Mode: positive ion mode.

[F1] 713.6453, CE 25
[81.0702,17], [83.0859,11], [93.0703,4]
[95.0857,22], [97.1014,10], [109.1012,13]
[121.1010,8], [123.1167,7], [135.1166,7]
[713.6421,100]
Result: Ion formula probably C47H85O4+. (p = 0.68). Retention time: 18.5 min.
Assigned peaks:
- 81.0702: C6H9+
- 83.0859: C6H11+
- 93.0703: C7H9+
- 95.0857: C7H11+
- 97.1014: C7H13+
- 109.1012: C8H13+
- 121.1010: C9H13+
- 123.1167: C9H15+
- 135.1166: C10H15+
- 713.6421: precursor

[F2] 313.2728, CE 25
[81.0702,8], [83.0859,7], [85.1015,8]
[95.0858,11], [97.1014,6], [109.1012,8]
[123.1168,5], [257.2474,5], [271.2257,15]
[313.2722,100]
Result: The ion is C19H37O3+. (p = 1.00). Retention time: 18.6 min.
Assigned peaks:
- 81.0702: C6H9+
- 83.0859: C6H11+
- 85.1015: C6H13+
- 95.0858: C7H11+
- 97.1014: C7H13+
- 109.1012: C8H13+
- 123.1168: C9H15+
- 257.2474: C16H33O2+ loss of C3H4O
- 313.2722: precursor

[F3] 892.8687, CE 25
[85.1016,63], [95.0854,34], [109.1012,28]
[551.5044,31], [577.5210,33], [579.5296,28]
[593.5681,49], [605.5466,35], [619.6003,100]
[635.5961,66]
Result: Ion formula probably C57H114NO5+. Retention time: 18.6 min.

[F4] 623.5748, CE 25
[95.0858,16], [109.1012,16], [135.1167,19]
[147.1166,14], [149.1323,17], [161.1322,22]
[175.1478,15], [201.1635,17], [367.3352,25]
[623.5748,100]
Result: Ion formula probably C43H75O2+. (p = 0.52). Retention time: 18.6 min.
Assigned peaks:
- 95.0858: C7H11+
- 109.1012: C8H13+
- 135.1167: C10H15+
- 147.1166: C11H15+
- 149.1323: C11H17+
- 161.1322: C12H17+
- 175.1478: C13H19+
- 201.1635: C15H21+
- 367.3352: C27H43+
- 623.5748: precursor

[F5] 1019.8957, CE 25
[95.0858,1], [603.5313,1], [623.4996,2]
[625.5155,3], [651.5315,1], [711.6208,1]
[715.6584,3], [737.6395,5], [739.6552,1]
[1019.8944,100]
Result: The ion is C65H120NaO6+. Class: Glycerolipids. This ion alone may not settle the call. (p = 0.96). Retention time: 18.6 min.
Assigned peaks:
- 95.0858: C7H11+
- 603.5313: C37H72NaO4+
- 623.4996: C39H68NaO4+
- 625.5155: C39H70NaO4+
- 651.5315: C41H72NaO4+
- 1019.8944: precursor

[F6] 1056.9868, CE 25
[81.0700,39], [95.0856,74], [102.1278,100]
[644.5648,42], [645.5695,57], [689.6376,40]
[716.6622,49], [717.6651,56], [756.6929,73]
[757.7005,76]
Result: Ion formula probably C68H130NO6+. (p = 0.71). Retention time: 18.6 min.
Assigned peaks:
- 81.0700: C6H9+
- 95.0856: C7H11+
- 645.5695: C41H75NO4+•
- 717.6651: C46H87NO4+•

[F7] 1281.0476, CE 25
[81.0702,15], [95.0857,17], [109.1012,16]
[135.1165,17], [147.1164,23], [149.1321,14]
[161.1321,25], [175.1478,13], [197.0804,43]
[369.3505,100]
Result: Low-mass fragments fit 161.1321 C12H17+, 149.1321 C11H17+, 135.1165 C10H15+, 109.1012 C8H13+, 95.0857 C7H11+, 81.0702 C6H9+. Retention time: 18.6 min.

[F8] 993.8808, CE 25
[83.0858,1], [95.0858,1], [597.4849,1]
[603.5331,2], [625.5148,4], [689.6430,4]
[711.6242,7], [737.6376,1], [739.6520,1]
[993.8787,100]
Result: The ion is C63H118NaO6+. Retention time: 18.6 min.

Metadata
Species: Homo sapiens
MS platform: ABI Sciex 6600 TripleTOF
Genotype: wild type
Strain: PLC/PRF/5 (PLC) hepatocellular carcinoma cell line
Material: Cultured cells
Sample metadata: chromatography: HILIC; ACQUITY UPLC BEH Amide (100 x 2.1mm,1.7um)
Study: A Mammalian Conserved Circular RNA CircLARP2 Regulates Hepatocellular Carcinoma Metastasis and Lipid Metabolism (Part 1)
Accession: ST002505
